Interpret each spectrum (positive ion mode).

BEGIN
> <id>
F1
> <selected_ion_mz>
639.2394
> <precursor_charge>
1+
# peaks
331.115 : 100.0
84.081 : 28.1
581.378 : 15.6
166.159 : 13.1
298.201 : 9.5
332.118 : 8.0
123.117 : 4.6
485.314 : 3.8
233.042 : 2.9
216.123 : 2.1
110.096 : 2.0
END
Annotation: Low-mass fragments fit 166.159 C11H20N+, 84.081 C5H10N+. Commonly read as 84.081 (lysine or pipecolate immonium), though other structures fit. Tentative formulas, best first: C30H43N2O9S2+, score 0.19. Eluted at 204 s.

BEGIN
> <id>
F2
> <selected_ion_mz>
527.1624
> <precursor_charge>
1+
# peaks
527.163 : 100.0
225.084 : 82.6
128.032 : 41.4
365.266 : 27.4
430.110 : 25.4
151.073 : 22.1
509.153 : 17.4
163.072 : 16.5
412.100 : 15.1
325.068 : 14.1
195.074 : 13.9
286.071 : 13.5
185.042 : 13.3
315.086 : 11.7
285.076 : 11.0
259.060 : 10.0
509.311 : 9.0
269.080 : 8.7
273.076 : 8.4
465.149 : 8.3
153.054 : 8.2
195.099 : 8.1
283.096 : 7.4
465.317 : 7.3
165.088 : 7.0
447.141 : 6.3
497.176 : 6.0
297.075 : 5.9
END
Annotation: Mass differences fit H2O to 509.153. Low-mass fragments fit 153.054 C8H9O3+. Eluted at 257 s.

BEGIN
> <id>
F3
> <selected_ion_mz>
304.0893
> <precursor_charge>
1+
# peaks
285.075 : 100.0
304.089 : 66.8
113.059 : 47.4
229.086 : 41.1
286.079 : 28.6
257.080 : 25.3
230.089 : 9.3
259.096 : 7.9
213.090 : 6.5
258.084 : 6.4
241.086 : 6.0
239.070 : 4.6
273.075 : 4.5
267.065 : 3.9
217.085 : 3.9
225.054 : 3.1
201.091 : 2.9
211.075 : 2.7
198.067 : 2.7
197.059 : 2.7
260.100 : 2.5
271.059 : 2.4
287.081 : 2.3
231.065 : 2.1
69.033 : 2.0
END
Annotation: Likely formula C16H14O6 ([M+H]+, ion C16H15O6+). What was isolated is the M+1 isotope of that ion. Estimated probability 0.81. Eluted at 301 s.

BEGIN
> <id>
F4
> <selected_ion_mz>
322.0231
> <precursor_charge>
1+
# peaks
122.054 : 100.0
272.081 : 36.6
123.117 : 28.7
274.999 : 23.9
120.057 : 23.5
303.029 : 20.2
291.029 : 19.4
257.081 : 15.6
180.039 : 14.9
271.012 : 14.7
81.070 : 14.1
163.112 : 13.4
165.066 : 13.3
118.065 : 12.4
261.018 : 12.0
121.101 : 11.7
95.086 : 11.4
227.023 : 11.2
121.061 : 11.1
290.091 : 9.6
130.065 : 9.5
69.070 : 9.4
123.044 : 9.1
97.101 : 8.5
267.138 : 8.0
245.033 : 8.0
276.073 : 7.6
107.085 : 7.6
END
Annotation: Low-mass fragments fit 130.065 C9H8N+, 123.044 C7H7O2+, 118.065 C8H8N+, 107.085 C8H11+, 97.101 C7H13+, 95.086 C7H11+, 81.070 C6H9+, 69.070 C5H9+. Eluted at 107 s.

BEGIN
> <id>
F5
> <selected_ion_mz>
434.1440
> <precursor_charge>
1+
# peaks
273.075 : 100.0 C15H13O5+ (C6H11NO4 lost)
118.086 : 11.9 C5H12NO2+
317.065 : 10.5 C16H13O7+ (C5H11NO2 lost)
274.079 : 10.0
434.143 : 4.4 precursor
101.060 : 2.9
100.076 : 2.3
255.065 : 2.2
END
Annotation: Tentative composition C21H24NO9+. Estimated probability 0.78. Eluted at 267 s.

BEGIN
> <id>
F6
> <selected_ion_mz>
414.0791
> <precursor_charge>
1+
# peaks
414.079 : 100.0 precursor
339.047 : 11.4 C16H12NaO7+ (C2H5NO2 lost)
396.068 : 9.6 C18H15NNaO8+ (H2O lost)
98.021 : 4.6 C2H5NNaO2+
248.053 : 3.9 C10H11NNaO5+ (C8H6O4 lost)
295.058 : 3.7 C15H12NaO5+ (C3H5NO4 lost)
357.057 : 3.7 C16H14NaO8+ (C2H3NO lost)
58.065 : 2.5 C3H8N+
273.075 : 2.5 C15H13O5+ (C3H4NNaO4 lost)
301.115 : 2.4
397.090 : 2.0
214.107 : 1.7
312.170 : 1.5
285.075 : 1.5 C16H13O5+ (C2H4NNaO4 lost)
119.085 : 1.5 C9H11+
168.175 : 1.3
222.124 : 1.3
95.085 : 1.1 C7H11+
340.052 : 1.1
86.096 : 1.0
283.060 : 0.9 C16H11O5+ (C2H6NNaO4 lost)
309.037 : 0.9 C15H10NaO6+ (C3H7NO3 lost)
107.086 : 0.9 C8H11+
327.133 : 0.9
303.086 : 0.9 C16H15O6+ (C2H2NNaO3 lost)
93.070 : 0.8 C7H9+
257.081 : 0.8 C15H13O4+ (C3H4NNaO5 lost)
151.073 : 0.8
END
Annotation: Tentative composition C18H17NNaO9+. Estimated probability 0.57. Eluted at 250 s.

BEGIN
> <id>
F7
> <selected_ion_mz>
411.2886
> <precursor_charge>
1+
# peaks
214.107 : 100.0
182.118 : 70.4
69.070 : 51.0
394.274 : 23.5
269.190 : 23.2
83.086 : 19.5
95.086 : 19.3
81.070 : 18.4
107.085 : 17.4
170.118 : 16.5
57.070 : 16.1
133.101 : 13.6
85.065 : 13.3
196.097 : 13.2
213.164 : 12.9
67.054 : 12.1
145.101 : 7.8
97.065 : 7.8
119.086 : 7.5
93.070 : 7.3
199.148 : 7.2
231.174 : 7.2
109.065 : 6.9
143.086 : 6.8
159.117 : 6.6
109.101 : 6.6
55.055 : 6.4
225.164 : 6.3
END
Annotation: Composition C27H39O3+; not identified further. This ion alone may not settle the call. Eluted at 12 s.

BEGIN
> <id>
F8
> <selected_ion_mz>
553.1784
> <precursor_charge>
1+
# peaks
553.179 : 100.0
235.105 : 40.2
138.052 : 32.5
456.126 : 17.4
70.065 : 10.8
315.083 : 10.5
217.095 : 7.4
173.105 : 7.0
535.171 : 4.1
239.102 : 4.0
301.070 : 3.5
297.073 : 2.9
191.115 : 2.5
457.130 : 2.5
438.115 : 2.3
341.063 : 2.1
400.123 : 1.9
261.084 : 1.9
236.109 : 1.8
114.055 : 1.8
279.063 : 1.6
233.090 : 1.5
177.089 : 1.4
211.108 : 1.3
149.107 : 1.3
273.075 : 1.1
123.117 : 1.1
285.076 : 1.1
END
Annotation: Low-mass fragments fit 70.065 C4H8N+. Commonly read as 70.065 (proline immonium), though other structures fit. Tentative formulas, best first: C26H30N2NaO10+, score 0.47. Eluted at 258 s.

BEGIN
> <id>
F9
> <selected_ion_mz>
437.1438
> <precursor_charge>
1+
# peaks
285.075 : 100.0 C16H13O5+ (C5H12O5 lost)
303.086 : 39.6 C16H15O6+ (C5H10O4 lost)
286.079 : 11.8
259.096 : 8.3 C15H15O4+ (C6H10O6 lost)
273.075 : 5.5 C15H13O5+ (C6H12O5 lost)
304.089 : 4.4
229.085 : 4.1 C14H13O3+
257.081 : 3.3
316.071 : 2.3
END
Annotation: Tentative composition C21H25O10+. Estimated probability 0.76. Eluted at 222 s.

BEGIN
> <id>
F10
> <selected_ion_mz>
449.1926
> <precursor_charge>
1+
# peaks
449.192 : 100.0 precursor
405.203 : 74.9 C24H30NaO4+ (CO2 lost)
387.192 : 35.2 C24H28NaO3+ (CH2O3 lost)
406.206 : 11.3
303.086 : 8.2 C16H15O6+ (C9H15Na lost)
285.075 : 8.2 C16H13O5+ (C9H17NaO lost)
375.192 : 7.6 C23H28NaO3+ (C2H2O3 lost)
273.075 : 5.7 C15H13O5+ (C10H17NaO lost)
388.196 : 5.1
259.095 : 3.4 C15H15O4+ (C10H15NaO2 lost)
257.081 : 3.1 C15H13O4+ (C10H17NaO2 lost)
95.087 : 1.8
229.086 : 1.7
428.220 : 1.7
81.071 : 1.6
274.079 : 1.5
END
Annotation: Likely formula C25H30O6 ([M+Na]+, ion C25H30NaO6+). This ion alone may not settle the call. Estimated probability 0.86. Eluted at 264 s.

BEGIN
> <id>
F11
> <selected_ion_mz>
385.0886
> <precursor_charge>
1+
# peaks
385.088 : 100.0 precursor
367.262 : 43.7
95.085 : 18.1 C7H11+
349.252 : 18.1
107.085 : 17.8 C8H11+
325.068 : 17.3 C16H14NaO6+ (C2H4O2 lost)
135.117 : 15.8 C10H15+
231.138 : 13.2
81.070 : 13.0 C6H9+
147.117 : 13.0 C11H15+
121.101 : 13.0
109.101 : 12.6 C8H13+
215.179 : 12.3
119.085 : 11.9 C9H11+
93.070 : 10.3 C7H9+
185.132 : 10.1 C14H17+ (C4HNaO8 lost)
367.078 : 9.5 C18H16NaO7+ (H2O lost)
201.163 : 9.5
133.101 : 9.1 C10H13+
159.117 : 9.0 C12H15+
213.127 : 8.9 C15H17O+ (C3HNaO7 lost)
149.132 : 8.8
337.252 : 8.3
163.148 : 8.3
161.132 : 7.9
151.075 : 7.7 C9H11O2+
105.070 : 7.5 C8H9+
321.257 : 7.3
END
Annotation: Likely formula C18H18O8 ([M+Na]+, ion C18H18NaO8+). A better scan would help confirm this. Estimated probability 0.91. Eluted at 292 s.
Possible structures for C18H18O8 [M+Na]+ (probability): COc1cc(O)c(Oc2cc(C)cc(O)c2C(=O)O)c(COC(C)=O)c1 (in silico), p=10%; none of these, p=90%

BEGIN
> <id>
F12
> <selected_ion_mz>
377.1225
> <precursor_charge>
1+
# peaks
285.075 : 100.0 C16H13O5+ (C3H8O3 lost)
303.086 : 86.9 C16H15O6+ (C3H6O2 lost)
177.088 : 21.2
207.099 : 20.7
359.112 : 13.5 C19H19O7+ (H2O lost)
229.086 : 13.2 C14H13O3+ (C5H8O5 lost)
286.079 : 10.6
304.089 : 9.9
259.096 : 9.8 C15H15O4+ (C4H6O4 lost)
163.072 : 9.8
257.080 : 8.2 C15H13O4+ (C4H8O4 lost)
283.151 : 5.0
269.136 : 4.2
213.090 : 3.2
241.085 : 2.8
239.125 : 2.7
293.076 : 2.5
273.075 : 2.3
END
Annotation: Likely formula C19H20O8 ([M+H]+, ion C19H21O8+). Estimated probability 0.78. Eluted at 233 s.

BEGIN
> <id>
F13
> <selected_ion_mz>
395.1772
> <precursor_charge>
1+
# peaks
395.178 : 100.0 precursor
151.072 : 54.0 C7H12NaO2+
275.136 : 26.7 C13H20N2NaO3+ (C4H8O4 lost)
113.021 : 21.5 C3H6NaO3+
246.133 : 21.3 C11H20NO5+ (C6H8NNaO2 lost)
287.136 : 18.9 C14H20N2NaO3+ (C3H8O4 lost)
206.078 : 18.0 C9H13NNaO3+ (C8H15NO4 lost)
299.118 : 17.3
198.112 : 15.9 C10H16NO3+ (C7H12NNaO4 lost)
195.098 : 15.3 C9H16NaO3+
152.068 : 14.0 C6H11NNaO2+
183.099 : 6.8 C8H16NaO3+
261.157 : 6.8 C13H22N2NaO2+ (C4H6O5 lost)
163.073 : 6.7 C8H12NaO2+
181.084 : 5.4 C8H14NaO3+
251.139 : 4.9 C13H19N2O3+ (C4H9NaO4 lost)
216.088 : 4.5
153.088 : 4.5 C7H14NaO2+
147.117 : 4.1 C11H15+
266.098 : 4.0
165.088 : 3.8 C8H14NaO2+
182.964 : 3.5 C3N2NaO6+
65.065 : 3.3
220.907 : 3.1
121.029 : 3.0 C7H5O2+
67.054 : 2.9 C5H7+
END
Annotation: Likely formula C17H28N2O7 ([M+Na]+, ion C17H28N2NaO7+). This ion alone may not settle the call. Estimated probability 0.85. Eluted at 147 s.

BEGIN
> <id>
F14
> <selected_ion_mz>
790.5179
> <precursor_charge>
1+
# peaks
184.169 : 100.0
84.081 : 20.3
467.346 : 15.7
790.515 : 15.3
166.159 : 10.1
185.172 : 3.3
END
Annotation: Low-mass fragments fit 166.159 C11H20N+, 84.081 C5H10N+. Commonly read as 84.081 (lysine or pipecolate immonium), though other structures fit. Eluted at 157 s.

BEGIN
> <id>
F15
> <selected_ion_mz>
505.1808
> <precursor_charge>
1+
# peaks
273.075 : 100.0 C15H13O5+
303.086 : 42.2 C16H15O6+
390.118 : 14.7 C19H20NO8+ (C5H9NO2 lost)
378.060 : 10.4
285.075 : 9.9 C16H13O5+
372.107 : 9.5 C19H18NO7+ (C5H11NO3 lost)
274.079 : 9.0
344.112 : 7.9 C18H18NO6+ (C6H11NO4 lost)
116.071 : 7.2 C5H10NO2+
465.112 : 6.7
326.102 : 6.3 C18H16NO5+ (C6H13NO5 lost)
208.003 : 6.2
464.117 : 5.0
463.113 : 4.7
318.039 : 4.3
304.089 : 4.0
203.103 : 4.0
347.043 : 3.5
60.045 : 3.4
336.049 : 2.4
190.976 : 2.3
291.028 : 2.3
70.065 : 2.3
END
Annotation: Tentative composition C24H29N2O10+. Estimated probability 0.63. Eluted at 256 s.

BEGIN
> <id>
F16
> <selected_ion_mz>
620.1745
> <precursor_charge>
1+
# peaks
301.070 : 100.0 C16H13O6+
283.059 : 21.7 C16H11O5+
603.149 : 20.9 C32H27O12+ (NH3 lost)
567.127 : 12.8 C32H23O10+ (2 H2O + NH3 lost)
585.138 : 12.3 C32H25O11+ (H2O + NH3 lost)
417.096 : 9.2 C24H17O7+
302.073 : 9.1
151.039 : 8.6 C8H7O3+
435.107 : 6.7 C24H19O8+ (C8H11NO4 lost)
318.096 : 6.1 C16H16NO6+
102.091 : 5.7
285.075 : 4.9 C16H13O5+
300.086 : 4.8 C16H14NO5+
151.072 : 3.8
418.102 : 3.7
604.151 : 3.4
257.081 : 3.2
317.214 : 3.1
244.097 : 2.8
272.091 : 2.8
273.075 : 2.7
568.131 : 2.5
316.211 : 2.5
153.054 : 2.5
297.076 : 2.3
165.088 : 2.1
END
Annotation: Likely formula C32H26O12 ([M+NH4]+, ion C32H30NO12+). Estimated probability 0.70. Eluted at 263 s.
Possible structures for C32H26O12 [M+NH4]+ (probability): COc1cc(O)c(Oc2cc(C)cc(O)c2C(=O)O)c(C2=C(c3c(O)cc(CO)cc3O)c3c(O)cc(OC)cc3C2=O)c1 (in silico), p=9%; COc1cc(O)c2c(c1)C(O)C(c1cc(OC)cc3c1Oc1cc(C)cc(O)c1C(=O)O3)OC(=O)c1c(O)cc(C)cc1O2 (in silico), p=3%; none of these, p=88%

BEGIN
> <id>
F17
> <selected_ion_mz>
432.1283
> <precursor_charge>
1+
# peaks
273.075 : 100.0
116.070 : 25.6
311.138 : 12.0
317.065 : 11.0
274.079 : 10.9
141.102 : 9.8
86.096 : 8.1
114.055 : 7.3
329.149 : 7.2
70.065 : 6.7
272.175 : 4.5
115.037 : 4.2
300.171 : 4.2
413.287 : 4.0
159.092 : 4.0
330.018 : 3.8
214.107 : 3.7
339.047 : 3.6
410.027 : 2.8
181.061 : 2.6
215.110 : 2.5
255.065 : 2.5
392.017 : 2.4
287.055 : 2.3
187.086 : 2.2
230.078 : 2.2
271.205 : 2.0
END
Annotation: Low-mass fragments fit 141.102 C7H13N2O+, 116.070 C5H10NO2+, 114.055 C5H8NO2+, 86.096 C5H12N+, 70.065 C4H8N+. Eluted at 233 s.

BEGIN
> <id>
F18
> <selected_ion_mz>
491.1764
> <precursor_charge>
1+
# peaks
175.119 : 100.0 C6H15N4O2+
491.177 : 46.1 precursor
273.075 : 40.9 C15H13O5+
60.056 : 13.2
116.070 : 10.9 C5H10NO2+
158.092 : 10.5 C6H12N3O2+
70.065 : 9.6 C4H8N+
317.065 : 8.0 C16H13O7+ (C6H14N4O2 lost)
130.097 : 4.7 C5H12N3O+
274.079 : 3.9
176.123 : 3.4
473.165 : 2.7
188.175 : 2.6
157.108 : 2.4
112.087 : 2.4
285.075 : 2.4
299.054 : 2.3
325.150 : 2.3
END
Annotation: Likely formula C22H26N4O9 ([M+H]+, ion C22H27N4O9+). Estimated probability 0.77. Eluted at 222 s.

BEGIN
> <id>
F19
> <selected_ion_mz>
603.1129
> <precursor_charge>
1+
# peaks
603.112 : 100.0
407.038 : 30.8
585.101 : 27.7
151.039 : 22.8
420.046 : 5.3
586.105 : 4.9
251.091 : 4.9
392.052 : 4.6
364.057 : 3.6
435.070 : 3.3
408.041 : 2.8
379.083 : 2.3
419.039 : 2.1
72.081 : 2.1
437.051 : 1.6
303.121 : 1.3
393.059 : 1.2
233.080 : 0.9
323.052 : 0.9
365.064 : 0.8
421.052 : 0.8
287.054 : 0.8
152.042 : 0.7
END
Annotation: Mass differences fit H2O to 585.101. Low-mass fragments fit 72.081 C4H10N+. Eluted at 235 s.

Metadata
Sample origin: Alternaria
Instrument: Q Exactive
Sample metadata: method: C18 reverse phase, positive ESI, Q Exactive; extract: ethyl acetate; material: fungal culture extract; time: 3 weeks
Data set: Chemical and Genetic Fungal Diversity
Keywords: LCMS, ALTERNARIA
